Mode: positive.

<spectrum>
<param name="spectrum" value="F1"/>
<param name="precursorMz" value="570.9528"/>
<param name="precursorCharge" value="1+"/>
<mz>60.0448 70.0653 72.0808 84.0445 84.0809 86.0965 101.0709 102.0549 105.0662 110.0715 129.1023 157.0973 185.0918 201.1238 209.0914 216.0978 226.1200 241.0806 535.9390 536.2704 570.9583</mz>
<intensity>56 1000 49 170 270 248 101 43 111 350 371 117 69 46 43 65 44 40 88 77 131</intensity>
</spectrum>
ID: Low-mass fragments fit 157.0973 C7H13N2O2+, 129.1023 C6H13N2O+, 110.0715 C5H8N3+, 105.0662 C3H9N2O2+, 101.0709 C4H9N2O+, 86.0965 C5H12N+, 84.0809 C5H10N+, 84.0445 C4H6NO+, 70.0653 C4H8N+, 60.0448 C2H6NO+. Formula: undetermined. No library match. The spectrum may be mixed. tR 5.3 min. Collision energy 32.

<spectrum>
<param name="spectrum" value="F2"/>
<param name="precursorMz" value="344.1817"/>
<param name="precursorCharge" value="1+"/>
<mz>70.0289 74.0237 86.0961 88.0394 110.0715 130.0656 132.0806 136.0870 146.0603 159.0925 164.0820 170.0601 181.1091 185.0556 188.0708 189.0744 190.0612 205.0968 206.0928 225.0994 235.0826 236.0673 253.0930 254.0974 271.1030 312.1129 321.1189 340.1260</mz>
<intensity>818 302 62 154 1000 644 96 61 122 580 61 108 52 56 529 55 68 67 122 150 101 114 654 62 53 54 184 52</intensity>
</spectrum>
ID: Best ion formula, uncertain: C15H26N3O6+. This spectrum alone may not be enough to confirm it. The spectrum may be mixed. tR 5.4 min. Collision energy 32.
Annotated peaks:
- 70.0289 C3H4NO+
- 74.0237 C2H4NO2+
- 86.0961 C5H12N+
- 88.0394 C3H6NO2+
- 110.0715 C5H8N3+
- 130.0656 C9H8N+
- 132.0806 C9H10N+
- 136.0870 C7H10N3+
- 146.0603 C9H8NO+
- 159.0925 C10H11N2+
- 164.0820 C8H10N3O+
- 170.0601 C11H8NO+
- 185.0556 C7H9N2O4+
- 188.0708 C11H10NO2+
- 225.0994 C11H15NO4+•
- 236.0673 C12H12O5+•

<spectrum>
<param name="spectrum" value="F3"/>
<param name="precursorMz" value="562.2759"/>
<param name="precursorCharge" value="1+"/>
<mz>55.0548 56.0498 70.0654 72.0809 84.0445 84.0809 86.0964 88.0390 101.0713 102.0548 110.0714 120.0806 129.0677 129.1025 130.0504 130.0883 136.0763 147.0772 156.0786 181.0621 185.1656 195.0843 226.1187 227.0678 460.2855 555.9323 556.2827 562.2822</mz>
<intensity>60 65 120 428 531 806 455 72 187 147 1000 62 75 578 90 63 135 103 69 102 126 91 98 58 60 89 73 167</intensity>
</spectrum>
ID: Low-mass fragments fit 136.0763 C8H10NO+, 130.0504 C5H8NO3+, 129.1025 C6H13N2O+, 120.0806 C8H10N+, 110.0714 C5H8N3+, 102.0548 C4H8NO2+, 101.0713 C4H9N2O+, 88.0390 C3H6NO2+, 86.0964 C5H12N+, 84.0809 C5H10N+, 84.0445 C4H6NO+, 72.0809 C4H10N+, 70.0654 C4H8N+, 56.0498 C3H6N+, 55.0548 C4H7+. Formula candidates: C28H40N3O9+, score 0.27. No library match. The spectrum may be mixed. tR 5.4 min. Collision energy 32.

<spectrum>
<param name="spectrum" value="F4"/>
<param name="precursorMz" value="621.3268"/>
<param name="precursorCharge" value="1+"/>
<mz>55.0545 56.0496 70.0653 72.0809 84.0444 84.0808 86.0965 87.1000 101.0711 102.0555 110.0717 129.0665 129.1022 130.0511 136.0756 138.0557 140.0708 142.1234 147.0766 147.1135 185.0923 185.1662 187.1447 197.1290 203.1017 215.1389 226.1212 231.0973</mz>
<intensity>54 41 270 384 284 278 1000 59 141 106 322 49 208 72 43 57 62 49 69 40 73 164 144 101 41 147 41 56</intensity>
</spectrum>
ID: Low-mass fragments fit 147.0766 C5H11N2O3+, 140.0708 C7H10NO2+, 138.0557 C7H8NO2+, 129.1022 C6H13N2O+, 110.0717 C5H8N3+, 102.0555 C4H8NO2+, 101.0711 C4H9N2O+, 86.0965 C5H12N+, 84.0808 C5H10N+, 84.0444 C4H6NO+, 72.0809 C4H10N+, 70.0653 C4H8N+, 55.0545 C4H7+. Formula: undetermined. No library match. tR 5.3 min. Collision energy 32.

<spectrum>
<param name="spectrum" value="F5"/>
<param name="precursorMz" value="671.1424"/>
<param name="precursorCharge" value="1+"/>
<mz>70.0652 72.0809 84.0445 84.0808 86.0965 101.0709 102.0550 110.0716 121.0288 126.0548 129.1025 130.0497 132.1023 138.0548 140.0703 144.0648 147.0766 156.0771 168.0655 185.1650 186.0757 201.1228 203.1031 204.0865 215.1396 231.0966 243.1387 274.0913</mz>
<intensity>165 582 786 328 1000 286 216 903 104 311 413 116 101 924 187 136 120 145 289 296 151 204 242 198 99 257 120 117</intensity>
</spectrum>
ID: Low-mass fragments fit 168.0655 C8H10NO3+, 156.0771 C6H10N3O2+, 147.0766 C5H11N2O3+, 140.0703 C7H10NO2+, 138.0548 C7H8NO2+, 132.1023 C6H14NO2+, 130.0497 C5H8NO3+, 129.1025 C6H13N2O+, 126.0548 C6H8NO2+, 110.0716 C5H8N3+, 102.0550 C4H8NO2+, 101.0709 C4H9N2O+, 86.0965 C5H12N+, 84.0808 C5H10N+, 84.0445 C4H6NO+, 72.0809 C4H10N+, 70.0652 C4H8N+. Formula: undetermined. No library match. The spectrum may be mixed. tR 5.4 min. Collision energy 32.

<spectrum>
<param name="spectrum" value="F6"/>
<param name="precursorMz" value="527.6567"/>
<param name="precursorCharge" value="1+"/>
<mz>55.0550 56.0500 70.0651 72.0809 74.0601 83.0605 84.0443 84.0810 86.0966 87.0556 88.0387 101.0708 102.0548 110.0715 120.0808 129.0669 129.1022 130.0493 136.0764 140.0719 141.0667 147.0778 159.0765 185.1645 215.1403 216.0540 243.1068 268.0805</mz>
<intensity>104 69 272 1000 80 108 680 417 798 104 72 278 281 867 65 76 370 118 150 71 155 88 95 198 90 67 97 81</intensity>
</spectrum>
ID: Low-mass fragments fit 159.0765 C6H11N2O3+, 136.0764 C8H10NO+, 129.1022 C6H13N2O+, 120.0808 C8H10N+, 110.0715 C5H8N3+, 102.0548 C4H8NO2+, 101.0708 C4H9N2O+, 87.0556 C3H7N2O+, 86.0966 C5H12N+, 84.0810 C5H10N+, 84.0443 C4H6NO+, 83.0605 C4H7N2+, 74.0601 C3H8NO+, 72.0809 C4H10N+, 70.0651 C4H8N+, 56.0500 C3H6N+. Formula: undetermined. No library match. The spectrum may be mixed. tR 5.4 min. Collision energy 32.

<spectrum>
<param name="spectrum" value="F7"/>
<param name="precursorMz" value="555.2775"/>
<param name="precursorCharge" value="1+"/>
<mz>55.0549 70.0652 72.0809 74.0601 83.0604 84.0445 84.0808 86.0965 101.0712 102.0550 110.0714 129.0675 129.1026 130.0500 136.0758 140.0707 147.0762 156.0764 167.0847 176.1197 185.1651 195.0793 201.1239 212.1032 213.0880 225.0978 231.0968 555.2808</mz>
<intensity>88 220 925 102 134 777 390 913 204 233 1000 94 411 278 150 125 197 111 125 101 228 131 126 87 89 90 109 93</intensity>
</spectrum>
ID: Low-mass fragments fit 156.0764 C6H10N3O2+, 147.0762 C5H11N2O3+, 140.0707 C7H10NO2+, 136.0758 C8H10NO+, 130.0500 C5H8NO3+, 129.1026 C6H13N2O+, 110.0714 C5H8N3+, 102.0550 C4H8NO2+, 101.0712 C4H9N2O+, 86.0965 C5H12N+, 84.0808 C5H10N+, 84.0445 C4H6NO+, 83.0604 C4H7N2+, 74.0601 C3H8NO+, 72.0809 C4H10N+, 70.0652 C4H8N+, 55.0549 C4H7+. Formula candidates: C24H39N6O9+, score 0.12. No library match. The spectrum may be mixed. tR 5.4 min. Collision energy 32.

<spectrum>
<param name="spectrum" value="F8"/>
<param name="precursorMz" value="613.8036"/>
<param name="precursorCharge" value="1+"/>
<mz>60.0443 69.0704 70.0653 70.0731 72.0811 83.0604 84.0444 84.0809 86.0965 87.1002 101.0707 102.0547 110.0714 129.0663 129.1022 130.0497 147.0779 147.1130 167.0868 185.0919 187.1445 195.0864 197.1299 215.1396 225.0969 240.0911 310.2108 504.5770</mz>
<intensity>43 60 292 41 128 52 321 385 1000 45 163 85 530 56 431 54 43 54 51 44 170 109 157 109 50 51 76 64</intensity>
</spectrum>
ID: Low-mass fragments fit 147.1130 C6H15N2O2+, 130.0497 C5H8NO3+, 129.1022 C6H13N2O+, 129.0663 C5H9N2O2+, 110.0714 C5H8N3+, 102.0547 C4H8NO2+, 101.0707 C4H9N2O+, 86.0965 C5H12N+, 84.0809 C5H10N+, 84.0444 C4H6NO+, 83.0604 C4H7N2+, 72.0811 C4H10N+, 70.0653 C4H8N+, 69.0704 C5H9+. Formula: undetermined. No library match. The spectrum may be mixed. tR 5.3 min. Collision energy 32.

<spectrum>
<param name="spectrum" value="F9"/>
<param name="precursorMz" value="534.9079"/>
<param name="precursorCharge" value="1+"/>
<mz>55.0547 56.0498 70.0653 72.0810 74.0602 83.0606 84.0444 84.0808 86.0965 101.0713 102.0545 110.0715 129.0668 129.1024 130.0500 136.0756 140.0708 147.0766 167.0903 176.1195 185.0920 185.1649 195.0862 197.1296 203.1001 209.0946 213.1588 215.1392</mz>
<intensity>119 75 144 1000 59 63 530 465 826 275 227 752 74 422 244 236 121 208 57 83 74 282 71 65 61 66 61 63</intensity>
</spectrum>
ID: Low-mass fragments fit 147.0766 C5H11N2O3+, 140.0708 C7H10NO2+, 136.0756 C8H10NO+, 130.0500 C5H8NO3+, 129.1024 C6H13N2O+, 110.0715 C5H8N3+, 102.0545 C4H8NO2+, 101.0713 C4H9N2O+, 86.0965 C5H12N+, 84.0808 C5H10N+, 84.0444 C4H6NO+, 83.0606 C4H7N2+, 74.0602 C3H8NO+, 72.0810 C4H10N+, 70.0653 C4H8N+, 56.0498 C3H6N+, 55.0547 C4H7+. Formula: undetermined. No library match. The spectrum may be mixed. tR 5.4 min. Collision energy 32.

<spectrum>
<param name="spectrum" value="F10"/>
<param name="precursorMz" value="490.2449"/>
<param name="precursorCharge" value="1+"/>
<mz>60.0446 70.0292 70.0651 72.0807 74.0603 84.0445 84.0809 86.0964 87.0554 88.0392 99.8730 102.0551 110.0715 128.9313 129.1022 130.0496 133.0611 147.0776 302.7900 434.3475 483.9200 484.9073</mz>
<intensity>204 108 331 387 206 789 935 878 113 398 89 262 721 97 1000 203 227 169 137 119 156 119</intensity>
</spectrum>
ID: Low-mass fragments fit 130.0496 C5H8NO3+, 129.1022 C6H13N2O+, 110.0715 C5H8N3+, 102.0551 C4H8NO2+, 88.0392 C3H6NO2+, 87.0554 C3H7N2O+, 86.0964 C5H12N+, 84.0809 C5H10N+, 84.0445 C4H6NO+, 74.0603 C3H8NO+, 72.0807 C4H10N+, 70.0651 C4H8N+, 70.0292 C3H4NO+, 60.0446 C2H6NO+. Formula candidates: C27H32N5O4+, score 0.15. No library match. The spectrum may be mixed. tR 5.4 min. Collision energy 32.

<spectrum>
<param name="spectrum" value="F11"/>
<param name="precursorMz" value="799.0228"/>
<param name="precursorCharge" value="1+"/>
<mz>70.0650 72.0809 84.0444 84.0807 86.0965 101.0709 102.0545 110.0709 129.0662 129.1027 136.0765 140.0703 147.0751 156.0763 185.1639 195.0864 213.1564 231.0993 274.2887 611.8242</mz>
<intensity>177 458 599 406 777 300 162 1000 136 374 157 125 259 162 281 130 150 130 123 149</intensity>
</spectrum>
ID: Low-mass fragments fit 156.0763 C6H10N3O2+, 129.1027 C6H13N2O+, 129.0662 C5H9N2O2+, 110.0709 C5H8N3+, 102.0545 C4H8NO2+, 101.0709 C4H9N2O+, 86.0965 C5H12N+, 84.0807 C5H10N+, 84.0444 C4H6NO+, 72.0809 C4H10N+, 70.0650 C4H8N+. Formula: undetermined. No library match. tR 5.3 min. Collision energy 32.

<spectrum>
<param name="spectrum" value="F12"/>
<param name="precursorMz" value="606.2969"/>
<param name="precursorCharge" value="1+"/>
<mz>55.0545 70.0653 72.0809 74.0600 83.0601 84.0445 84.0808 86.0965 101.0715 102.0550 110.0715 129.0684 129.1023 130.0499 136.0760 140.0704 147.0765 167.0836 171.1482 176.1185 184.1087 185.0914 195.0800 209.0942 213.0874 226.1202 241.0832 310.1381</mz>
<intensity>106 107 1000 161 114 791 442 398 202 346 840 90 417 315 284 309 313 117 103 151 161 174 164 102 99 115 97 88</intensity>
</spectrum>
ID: Best ion formula, uncertain: C29H44N5O7S+. This spectrum alone may not be enough to confirm it. The spectrum may be mixed. tR 5.4 min. Collision energy 32.
Annotated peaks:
- 55.0545 C4H7+
- 70.0653 C4H8N+
- 72.0809 C4H10N+
- 74.0600 C3H8NO+
- 83.0601 C4H7N2+
- 84.0445 C4H6NO+
- 84.0808 C5H10N+
- 86.0965 C5H12N+
- 101.0715 C4H9N2O+
- 102.0550 C4H8NO2+
- 110.0715 C5H8N3+
- 129.1023 C6H13N2O+
- 130.0499 C5H8NO3+
- 136.0760 C8H10NO+
- 140.0704 C7H10NO2+
- 147.0765 C5H11N2O3+
- 176.1185 C10H14N3+
- 184.1087 C8H14N3O2+
- 185.0914 C8H13N2O3+
- 213.0874 C9H13N2O4+
- 226.1202 C12H18O4+•
- 310.1381 C18H20N3S+

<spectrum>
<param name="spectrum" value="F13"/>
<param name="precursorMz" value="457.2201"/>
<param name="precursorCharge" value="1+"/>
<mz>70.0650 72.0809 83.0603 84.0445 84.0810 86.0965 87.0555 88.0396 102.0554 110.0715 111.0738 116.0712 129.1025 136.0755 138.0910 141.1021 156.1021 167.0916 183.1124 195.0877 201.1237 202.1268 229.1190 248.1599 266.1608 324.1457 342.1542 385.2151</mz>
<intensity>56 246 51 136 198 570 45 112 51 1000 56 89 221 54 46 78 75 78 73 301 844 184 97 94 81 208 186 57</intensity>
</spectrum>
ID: Low-mass fragments fit 167.0916 C6H15O5+, 156.1021 C8H14NO2+, 141.1021 C7H13N2O+, 136.0755 C8H10NO+, 129.1025 C6H13N2O+, 116.0712 C5H10NO2+, 110.0715 C5H8N3+, 102.0554 C4H8NO2+, 88.0396 C3H6NO2+, 86.0965 C5H12N+, 84.0810 C5H10N+, 84.0445 C4H6NO+, 83.0603 C4H7N2+, 72.0809 C4H10N+, 70.0650 C4H8N+. Formula: undetermined. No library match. The spectrum may be mixed. tR 5.4 min. Collision energy 32.

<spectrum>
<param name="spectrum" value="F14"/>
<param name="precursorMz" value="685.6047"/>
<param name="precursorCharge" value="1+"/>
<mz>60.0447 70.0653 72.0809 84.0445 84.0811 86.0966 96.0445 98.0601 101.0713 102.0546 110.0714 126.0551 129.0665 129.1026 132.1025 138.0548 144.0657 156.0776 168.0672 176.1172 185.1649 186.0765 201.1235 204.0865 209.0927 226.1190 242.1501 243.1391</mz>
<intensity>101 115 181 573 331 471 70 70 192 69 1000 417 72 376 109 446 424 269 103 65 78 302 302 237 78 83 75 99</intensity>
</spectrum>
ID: Low-mass fragments fit 144.0657 C6H10NO3+, 138.0548 C7H8NO2+, 132.1025 C6H14NO2+, 129.1026 C6H13N2O+, 129.0665 C5H9N2O2+, 126.0551 C6H8NO2+, 110.0714 C5H8N3+, 102.0546 C4H8NO2+, 101.0713 C4H9N2O+, 98.0601 C5H8NO+, 96.0445 C5H6NO+, 86.0966 C5H12N+, 84.0811 C5H10N+, 84.0445 C4H6NO+, 72.0809 C4H10N+, 70.0653 C4H8N+, 60.0447 C2H6NO+. Formula: undetermined. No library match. tR 5.4 min. Collision energy 32.

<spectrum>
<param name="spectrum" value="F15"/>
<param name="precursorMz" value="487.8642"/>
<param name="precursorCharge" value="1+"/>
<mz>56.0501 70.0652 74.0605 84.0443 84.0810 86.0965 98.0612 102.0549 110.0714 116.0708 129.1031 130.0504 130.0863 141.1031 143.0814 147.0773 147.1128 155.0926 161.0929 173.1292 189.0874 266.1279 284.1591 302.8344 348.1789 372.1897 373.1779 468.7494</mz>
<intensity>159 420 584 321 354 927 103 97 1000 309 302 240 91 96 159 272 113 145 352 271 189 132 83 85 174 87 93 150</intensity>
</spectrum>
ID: Low-mass fragments fit 173.1292 C8H17N2O2+, 155.0926 C6H11N4O+, 147.1128 C6H15N2O2+, 143.0814 C6H11N2O2+, 130.0863 C6H12NO2+, 130.0504 C5H8NO3+, 116.0708 C5H10NO2+, 110.0714 C5H8N3+, 102.0549 C4H8NO2+, 86.0965 C5H12N+, 84.0810 C5H10N+, 84.0443 C4H6NO+, 74.0605 C3H8NO+, 70.0652 C4H8N+, 56.0501 C3H6N+. Formula: undetermined. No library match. The spectrum may be mixed. tR 5.4 min. Collision energy 32.

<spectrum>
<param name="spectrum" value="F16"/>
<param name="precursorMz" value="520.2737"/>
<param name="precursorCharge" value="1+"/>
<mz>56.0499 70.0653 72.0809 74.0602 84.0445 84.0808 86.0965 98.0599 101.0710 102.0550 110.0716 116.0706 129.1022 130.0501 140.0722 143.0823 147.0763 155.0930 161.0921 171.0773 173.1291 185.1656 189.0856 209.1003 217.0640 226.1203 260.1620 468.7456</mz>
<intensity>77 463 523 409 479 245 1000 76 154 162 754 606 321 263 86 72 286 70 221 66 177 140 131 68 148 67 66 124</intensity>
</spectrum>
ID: Low-mass fragments fit 173.1291 C8H17N2O2+, 161.0921 C6H13N2O3+, 155.0930 C6H11N4O+, 147.0763 C5H11N2O3+, 130.0501 C5H8NO3+, 129.1022 C6H13N2O+, 116.0706 C5H10NO2+, 110.0716 C5H8N3+, 102.0550 C4H8NO2+, 101.0710 C4H9N2O+, 98.0599 C5H8NO+, 86.0965 C5H12N+, 84.0808 C5H10N+, 84.0445 C4H6NO+, 74.0602 C3H8NO+, 72.0809 C4H10N+, 70.0653 C4H8N+, 56.0499 C3H6N+. Formula: undetermined. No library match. The spectrum may be mixed. tR 5.3 min. Collision energy 32.

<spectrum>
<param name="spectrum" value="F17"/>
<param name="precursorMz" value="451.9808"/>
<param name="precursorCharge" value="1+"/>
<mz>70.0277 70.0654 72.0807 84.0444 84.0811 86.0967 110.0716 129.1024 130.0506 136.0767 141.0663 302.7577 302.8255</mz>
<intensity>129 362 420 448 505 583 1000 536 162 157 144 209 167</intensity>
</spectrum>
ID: Low-mass fragments fit 141.0663 C6H9N2O2+, 129.1024 C6H13N2O+, 110.0716 C5H8N3+, 86.0967 C5H12N+, 84.0811 C5H10N+, 84.0444 C4H6NO+, 72.0807 C4H10N+, 70.0654 C4H8N+. Formula: undetermined. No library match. tR 5.4 min. Collision energy 32.

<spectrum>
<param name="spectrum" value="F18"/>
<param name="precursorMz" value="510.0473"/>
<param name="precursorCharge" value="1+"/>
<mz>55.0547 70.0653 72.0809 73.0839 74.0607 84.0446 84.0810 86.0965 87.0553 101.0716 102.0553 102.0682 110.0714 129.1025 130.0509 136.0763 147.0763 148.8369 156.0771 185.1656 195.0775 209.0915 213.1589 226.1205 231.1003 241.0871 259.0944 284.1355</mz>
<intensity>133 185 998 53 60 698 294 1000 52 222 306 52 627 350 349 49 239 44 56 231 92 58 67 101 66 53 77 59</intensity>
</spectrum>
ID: Low-mass fragments fit 156.0771 C6H10N3O2+, 147.0763 C5H11N2O3+, 129.1025 C6H13N2O+, 110.0714 C5H8N3+, 102.0553 C4H8NO2+, 101.0716 C4H9N2O+, 87.0553 C3H7N2O+, 86.0965 C5H12N+, 84.0810 C5H10N+, 84.0446 C4H6NO+, 74.0607 C3H8NO+, 72.0809 C4H10N+, 70.0653 C4H8N+, 55.0547 C4H7+. Formula: undetermined. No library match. The spectrum may be mixed. tR 5.4 min. Collision energy 32.

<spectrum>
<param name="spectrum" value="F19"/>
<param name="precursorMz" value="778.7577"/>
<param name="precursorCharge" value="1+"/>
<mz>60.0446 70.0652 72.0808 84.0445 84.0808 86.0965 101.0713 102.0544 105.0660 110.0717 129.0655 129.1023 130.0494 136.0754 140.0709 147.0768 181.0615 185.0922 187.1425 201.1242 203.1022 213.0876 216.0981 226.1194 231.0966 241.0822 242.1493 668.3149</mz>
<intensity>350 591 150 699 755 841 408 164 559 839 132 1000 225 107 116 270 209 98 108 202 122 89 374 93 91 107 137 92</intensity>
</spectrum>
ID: Low-mass fragments fit 147.0768 C5H11N2O3+, 140.0709 C7H10NO2+, 136.0754 C8H10NO+, 130.0494 C5H8NO3+, 129.1023 C6H13N2O+, 129.0655 C5H9N2O2+, 110.0717 C5H8N3+, 105.0660 C3H9N2O2+, 102.0544 C4H8NO2+, 101.0713 C4H9N2O+, 86.0965 C5H12N+, 84.0808 C5H10N+, 84.0445 C4H6NO+, 72.0808 C4H10N+, 70.0652 C4H8N+, 60.0446 C2H6NO+. Formula: undetermined. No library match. The spectrum may be mixed. tR 5.4 min. Collision energy 32.

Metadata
Source: Homo sapiens
MS platform: Thermo Q Exactive HF-X Orbitrap
Birth outcome: Live birth
Clinical group: low semen quality
Material: seminal plasma
Sample: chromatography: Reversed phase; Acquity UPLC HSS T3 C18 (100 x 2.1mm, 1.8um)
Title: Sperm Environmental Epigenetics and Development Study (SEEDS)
